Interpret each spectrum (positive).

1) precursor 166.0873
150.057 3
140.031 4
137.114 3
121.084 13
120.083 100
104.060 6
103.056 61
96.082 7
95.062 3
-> Ion formula probably C9H12NO2+. This scan alone may not settle the call. Retention 180 s.

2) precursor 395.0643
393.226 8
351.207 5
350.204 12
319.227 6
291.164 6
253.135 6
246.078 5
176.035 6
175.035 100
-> Formula candidates: C21H12N2NaO5+, score 0.20. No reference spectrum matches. Retention 750 s.

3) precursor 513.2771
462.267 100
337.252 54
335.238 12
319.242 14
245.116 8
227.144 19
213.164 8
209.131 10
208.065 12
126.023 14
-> Formula candidates: C29H41N2O4S+, score 0.09. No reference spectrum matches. Retention 480 s.

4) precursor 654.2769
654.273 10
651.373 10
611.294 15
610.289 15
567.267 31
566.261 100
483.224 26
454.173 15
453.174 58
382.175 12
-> Precursor loses CO2 to 610.289. Formula candidates: C31H44NO14+, score 0.16. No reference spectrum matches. Retention 678 s.

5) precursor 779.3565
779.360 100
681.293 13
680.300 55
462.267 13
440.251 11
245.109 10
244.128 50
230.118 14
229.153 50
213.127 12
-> Ion formula probably C37H52N6NaO11+. Another ion of the same compound would help confirm this. Retention 413 s.
Fragment ions: 779.360 C37H52N6NaO11+ precursor; 230.118 C14H16NO2+; 213.127 C15H17O+

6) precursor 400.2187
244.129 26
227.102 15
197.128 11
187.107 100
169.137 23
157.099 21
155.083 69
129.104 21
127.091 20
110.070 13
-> Likely formula C17H29N5O6 ([M+H]+, ion C17H30N5O6+). Retention 181 s.

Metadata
Species: Cutibacterium acnes
Acquired on: maXis
Sample metadata: material: culture supernatant XAD16 extract; medium: BHI liquid medium; strain: KPA171202; treatment: monoculture; method: C18 reversed phase, ESI positive, maXis Q-TOF; setting: anaerobic culture
Dataset: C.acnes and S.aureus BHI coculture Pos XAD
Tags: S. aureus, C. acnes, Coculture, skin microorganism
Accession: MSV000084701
